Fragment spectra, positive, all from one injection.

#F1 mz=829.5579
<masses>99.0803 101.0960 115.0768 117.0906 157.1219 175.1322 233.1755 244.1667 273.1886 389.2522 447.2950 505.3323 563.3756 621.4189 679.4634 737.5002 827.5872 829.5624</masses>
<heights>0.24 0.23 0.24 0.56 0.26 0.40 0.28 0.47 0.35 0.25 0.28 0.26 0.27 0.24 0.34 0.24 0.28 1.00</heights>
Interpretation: Small ions: 157.1219 C9H17O2+, 117.0906 C6H13O2+, 101.0960 C6H13O+, 99.0803 C6H11O+. Eluted at 9.0 min.

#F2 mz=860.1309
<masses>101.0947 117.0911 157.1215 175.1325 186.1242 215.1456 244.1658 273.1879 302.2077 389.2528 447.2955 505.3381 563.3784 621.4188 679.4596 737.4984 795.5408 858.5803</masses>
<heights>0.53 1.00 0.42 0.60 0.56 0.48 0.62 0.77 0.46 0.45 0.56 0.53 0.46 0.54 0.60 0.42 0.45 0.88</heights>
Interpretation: Small ions: 117.0911 C6H13O2+. Eluted at 9.2 min.

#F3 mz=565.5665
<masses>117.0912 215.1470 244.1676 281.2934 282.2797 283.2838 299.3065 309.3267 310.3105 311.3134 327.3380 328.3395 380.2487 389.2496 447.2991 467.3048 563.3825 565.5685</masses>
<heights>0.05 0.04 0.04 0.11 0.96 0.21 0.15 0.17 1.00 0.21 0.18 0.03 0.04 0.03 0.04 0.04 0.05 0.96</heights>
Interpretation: Likely N-[2-(hexadecanoylamino)ethyl]octadecanamide, CCCCCCCCCCCCCCCCCC(=O)NCCNC(=O)CCCCCCCCCCCCCCC or a close isomer (C36H72N2O2, [M+H]+). (p = 0.72). Eluted at 9.0 min.
Structure candidates for C36H72N2O2 [M+H]+, most likely first: 0.72 N-[2-(hexadecanoylamino)ethyl]octadecanamide, CCCCCCCCCCCCCCCCCC(=O)NCCNC(=O)CCCCCCCCCCCCCCC; 0.28 other
Fragment ions: 117.0912 = C6H13O2+; 282.2797 = C18H36NO+; 299.3065 = C18H39N2O+; 309.3267 = C20H41N2+; 310.3105 = C20H40NO+; 327.3380 = C20H43N2O+; 565.5685 = C36H73N2O2+ precursor

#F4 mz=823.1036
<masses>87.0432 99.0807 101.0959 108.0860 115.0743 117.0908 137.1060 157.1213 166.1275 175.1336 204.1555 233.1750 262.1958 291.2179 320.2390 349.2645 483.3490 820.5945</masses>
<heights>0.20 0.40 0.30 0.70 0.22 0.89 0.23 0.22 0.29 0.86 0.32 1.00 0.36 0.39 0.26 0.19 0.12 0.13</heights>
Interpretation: Small ions: 117.0908 C6H13O2+, 101.0959 C6H13O+, 99.0807 C6H11O+. Eluted at 9.0 min.

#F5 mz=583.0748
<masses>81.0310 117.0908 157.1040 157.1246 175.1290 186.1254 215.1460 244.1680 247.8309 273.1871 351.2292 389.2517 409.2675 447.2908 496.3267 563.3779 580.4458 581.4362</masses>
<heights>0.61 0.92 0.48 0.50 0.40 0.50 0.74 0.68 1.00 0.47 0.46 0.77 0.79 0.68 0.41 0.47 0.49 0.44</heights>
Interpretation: Small ions: 117.0908 C6H13O2+. Eluted at 9.2 min.

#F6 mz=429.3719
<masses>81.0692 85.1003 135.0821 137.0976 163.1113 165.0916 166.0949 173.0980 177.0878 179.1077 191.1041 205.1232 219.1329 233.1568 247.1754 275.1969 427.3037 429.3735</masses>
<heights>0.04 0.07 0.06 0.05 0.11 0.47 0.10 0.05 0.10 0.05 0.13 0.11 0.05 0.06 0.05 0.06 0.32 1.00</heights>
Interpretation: Best ion formula, uncertain: C29H49O2+. Eluted at 9.1 min.

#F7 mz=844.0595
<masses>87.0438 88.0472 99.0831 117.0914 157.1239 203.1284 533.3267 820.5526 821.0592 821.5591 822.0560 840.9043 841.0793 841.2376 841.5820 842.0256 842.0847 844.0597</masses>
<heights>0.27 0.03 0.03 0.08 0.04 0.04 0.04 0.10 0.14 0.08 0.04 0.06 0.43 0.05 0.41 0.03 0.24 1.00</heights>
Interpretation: Small ions: 117.0914 C6H13O2+, 87.0438 C4H7O2+. Eluted at 9.2 min.

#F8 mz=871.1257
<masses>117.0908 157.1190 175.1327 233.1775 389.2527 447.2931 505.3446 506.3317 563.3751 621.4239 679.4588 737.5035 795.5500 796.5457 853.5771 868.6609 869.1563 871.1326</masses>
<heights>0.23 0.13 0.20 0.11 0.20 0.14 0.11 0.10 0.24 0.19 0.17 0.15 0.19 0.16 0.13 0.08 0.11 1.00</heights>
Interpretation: Small ions: 117.0908 C6H13O2+. Eluted at 9.1 min.

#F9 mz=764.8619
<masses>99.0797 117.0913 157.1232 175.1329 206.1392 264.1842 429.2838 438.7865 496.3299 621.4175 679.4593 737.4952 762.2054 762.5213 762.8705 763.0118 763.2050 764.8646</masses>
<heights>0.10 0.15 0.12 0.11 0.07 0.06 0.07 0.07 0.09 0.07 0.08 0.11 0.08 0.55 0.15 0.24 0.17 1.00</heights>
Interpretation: Small ions: 117.0913 C6H13O2+. Eluted at 9.3 min.

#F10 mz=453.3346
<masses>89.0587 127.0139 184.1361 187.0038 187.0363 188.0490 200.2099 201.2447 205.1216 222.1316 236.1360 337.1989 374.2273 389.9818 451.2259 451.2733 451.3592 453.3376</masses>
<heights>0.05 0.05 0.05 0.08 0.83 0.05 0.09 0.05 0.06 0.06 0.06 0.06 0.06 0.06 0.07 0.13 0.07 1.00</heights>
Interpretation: Best ion formula, uncertain: C30H45O3+. A better scan would help confirm this. Eluted at 9.2 min.

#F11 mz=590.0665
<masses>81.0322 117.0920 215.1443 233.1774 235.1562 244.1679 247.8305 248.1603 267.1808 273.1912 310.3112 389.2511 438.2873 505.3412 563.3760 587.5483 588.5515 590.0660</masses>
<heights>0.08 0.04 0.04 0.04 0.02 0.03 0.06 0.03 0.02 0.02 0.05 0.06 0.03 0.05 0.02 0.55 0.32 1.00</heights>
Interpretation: Likely inorganic or metal-containing ion. (p = 0.80). Eluted at 9.2 min.

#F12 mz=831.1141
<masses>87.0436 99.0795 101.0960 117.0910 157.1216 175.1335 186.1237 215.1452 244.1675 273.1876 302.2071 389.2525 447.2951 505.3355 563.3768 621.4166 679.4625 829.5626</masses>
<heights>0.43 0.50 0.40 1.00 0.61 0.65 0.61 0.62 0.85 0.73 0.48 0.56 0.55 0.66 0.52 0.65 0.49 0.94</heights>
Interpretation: Small ions: 117.0910 C6H13O2+, 101.0960 C6H13O+, 87.0436 C4H7O2+. Eluted at 9.0 min.

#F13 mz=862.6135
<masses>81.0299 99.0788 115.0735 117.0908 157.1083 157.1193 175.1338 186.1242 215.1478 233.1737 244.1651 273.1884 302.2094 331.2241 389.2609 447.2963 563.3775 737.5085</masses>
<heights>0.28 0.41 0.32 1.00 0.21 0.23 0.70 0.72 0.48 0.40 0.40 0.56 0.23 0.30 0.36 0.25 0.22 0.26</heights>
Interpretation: Small ions: 157.1083 C6H13N4O+, 117.0908 C6H13O2+. Eluted at 9.1 min.

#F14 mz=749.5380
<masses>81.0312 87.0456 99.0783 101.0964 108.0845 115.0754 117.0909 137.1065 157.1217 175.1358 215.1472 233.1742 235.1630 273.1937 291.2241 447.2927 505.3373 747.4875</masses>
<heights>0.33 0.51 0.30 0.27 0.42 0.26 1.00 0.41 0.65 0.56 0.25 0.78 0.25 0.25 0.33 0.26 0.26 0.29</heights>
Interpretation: Small ions: 117.0909 C6H13O2+, 115.0754 C6H11O2+, 101.0964 C6H13O+. Eluted at 9.3 min.

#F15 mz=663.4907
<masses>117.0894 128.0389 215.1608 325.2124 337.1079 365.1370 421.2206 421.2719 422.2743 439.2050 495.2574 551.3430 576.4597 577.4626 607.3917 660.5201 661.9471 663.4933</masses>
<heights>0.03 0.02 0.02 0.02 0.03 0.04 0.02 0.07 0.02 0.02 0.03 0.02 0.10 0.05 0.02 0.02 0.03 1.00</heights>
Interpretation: Best ion formula, uncertain: C36H68N2NaO7+. A better scan would help confirm this. Eluted at 9.2 min.

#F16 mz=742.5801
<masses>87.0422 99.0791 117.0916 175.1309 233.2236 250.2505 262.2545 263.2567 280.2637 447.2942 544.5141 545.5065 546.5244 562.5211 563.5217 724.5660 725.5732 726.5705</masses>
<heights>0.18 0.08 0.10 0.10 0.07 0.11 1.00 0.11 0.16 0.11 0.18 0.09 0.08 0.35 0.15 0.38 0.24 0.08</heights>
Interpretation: Composition C42H80NO9+; not identified further. A better scan would help confirm this. Eluted at 9.0 min.

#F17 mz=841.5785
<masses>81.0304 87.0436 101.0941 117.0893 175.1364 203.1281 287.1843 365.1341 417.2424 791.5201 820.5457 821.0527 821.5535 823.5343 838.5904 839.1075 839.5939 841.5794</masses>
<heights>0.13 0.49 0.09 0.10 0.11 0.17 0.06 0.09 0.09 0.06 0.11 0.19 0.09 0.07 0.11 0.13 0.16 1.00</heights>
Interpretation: Small ions: 87.0436 C4H7O2+. Eluted at 9.2 min.

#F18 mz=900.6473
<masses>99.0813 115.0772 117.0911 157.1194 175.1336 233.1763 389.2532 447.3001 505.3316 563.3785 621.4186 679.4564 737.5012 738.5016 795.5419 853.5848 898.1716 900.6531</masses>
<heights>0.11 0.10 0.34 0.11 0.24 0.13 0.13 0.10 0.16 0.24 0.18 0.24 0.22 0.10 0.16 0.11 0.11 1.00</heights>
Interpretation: Small ions: 117.0911 C6H13O2+. Eluted at 9.3 min.

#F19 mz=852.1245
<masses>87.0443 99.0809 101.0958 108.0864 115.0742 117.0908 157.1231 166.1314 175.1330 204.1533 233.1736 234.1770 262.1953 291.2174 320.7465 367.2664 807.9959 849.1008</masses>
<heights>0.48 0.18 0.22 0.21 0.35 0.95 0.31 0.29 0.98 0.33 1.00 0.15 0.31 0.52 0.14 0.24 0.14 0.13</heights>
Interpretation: Small ions: 117.0908 C6H13O2+, 101.0958 C6H13O+, 99.0809 C6H11O+, 87.0443 C4H7O2+. Eluted at 9.1 min.

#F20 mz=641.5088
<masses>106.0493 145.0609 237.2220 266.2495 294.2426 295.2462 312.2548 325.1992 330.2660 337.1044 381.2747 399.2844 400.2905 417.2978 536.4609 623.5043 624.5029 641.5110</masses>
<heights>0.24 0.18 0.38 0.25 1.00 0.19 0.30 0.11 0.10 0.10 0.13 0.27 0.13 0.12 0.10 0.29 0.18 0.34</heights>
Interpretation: C36H69N2O7+; most likely C36H68N2O7 as [M+H]+. No structure assigned. Class: Carboxylic acids and derivatives. (p = 0.99). Eluted at 9.2 min.
Structure candidates for C36H68N2O7 [M+H]+, most likely first: 0.14 Topostin D (D640), CCCCCCCCCCCCCC(CC(=O)NCC(=O)NC(CO)C(=O)O)OC(=O)CCCCCCCCCCCC(C)C; 0.14 CC(C)CCCCCCCCCCCC(=O)OC(CCCCCCCCCCC(C)C)CC(=O)NCC(=O)NC(CO)C(=O)O; 0.04 NAGlySer 15:0/16:0, CCCCCCCCCCCCCCC(=O)OC(CCCCCCCC)CCCCCCC(=O)NCC(=O)NC(CO)C(=O)O; 0.68 other
Fragment ions: 106.0493 = C3H8NO3+; 145.0609 = C5H9N2O3+; 237.2220 = C16H29O+; 294.2426 = C18H32NO2+; 312.2548 = C21H32N2+•; 330.2660 = C21H34N2O+•; 381.2747 = C21H37N2O4+; 399.2844 = C21H39N2O5+; 641.5110 = C36H69N2O7+ precursor

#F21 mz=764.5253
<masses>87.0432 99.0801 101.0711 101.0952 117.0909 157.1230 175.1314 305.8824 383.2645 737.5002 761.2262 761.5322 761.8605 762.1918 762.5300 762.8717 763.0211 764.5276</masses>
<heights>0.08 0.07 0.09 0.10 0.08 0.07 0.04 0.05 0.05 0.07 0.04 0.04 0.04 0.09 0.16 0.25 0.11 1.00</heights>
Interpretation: Small ions: 117.0909 C6H13O2+, 101.0711 C4H9N2O+, 99.0801 C6H11O+. Eluted at 9.2 min.

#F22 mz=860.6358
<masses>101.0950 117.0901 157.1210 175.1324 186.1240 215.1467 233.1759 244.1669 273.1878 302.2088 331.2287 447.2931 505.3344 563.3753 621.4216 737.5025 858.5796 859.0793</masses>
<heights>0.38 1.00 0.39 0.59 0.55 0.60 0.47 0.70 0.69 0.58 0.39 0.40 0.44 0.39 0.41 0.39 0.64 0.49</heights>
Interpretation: No confident match or formula. Eluted at 9.2 min.

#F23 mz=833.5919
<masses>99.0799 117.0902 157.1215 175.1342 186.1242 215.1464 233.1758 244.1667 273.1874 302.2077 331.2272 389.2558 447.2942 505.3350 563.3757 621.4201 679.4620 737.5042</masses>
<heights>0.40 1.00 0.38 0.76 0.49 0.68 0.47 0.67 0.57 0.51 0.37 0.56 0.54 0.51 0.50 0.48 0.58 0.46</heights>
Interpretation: Unassigned. Eluted at 9.0 min.

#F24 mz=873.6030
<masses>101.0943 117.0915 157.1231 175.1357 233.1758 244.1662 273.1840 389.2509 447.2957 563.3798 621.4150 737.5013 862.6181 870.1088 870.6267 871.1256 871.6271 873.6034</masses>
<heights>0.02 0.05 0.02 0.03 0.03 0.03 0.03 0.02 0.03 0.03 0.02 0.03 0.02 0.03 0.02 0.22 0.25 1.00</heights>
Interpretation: Small ions: 117.0915 C6H13O2+. Eluted at 9.1 min.

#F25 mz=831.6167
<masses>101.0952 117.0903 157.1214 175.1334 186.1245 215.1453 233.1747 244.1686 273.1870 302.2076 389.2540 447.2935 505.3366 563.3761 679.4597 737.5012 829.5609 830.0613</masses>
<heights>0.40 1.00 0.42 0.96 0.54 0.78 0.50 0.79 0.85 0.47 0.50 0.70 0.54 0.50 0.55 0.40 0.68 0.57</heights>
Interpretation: No annotation. Eluted at 9.0 min.

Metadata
Species: Homo sapiens
Acquired on: maXis
Study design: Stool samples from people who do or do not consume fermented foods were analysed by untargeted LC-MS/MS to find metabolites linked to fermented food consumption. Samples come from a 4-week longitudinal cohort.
Material: feces
Title: Danone fermentation study
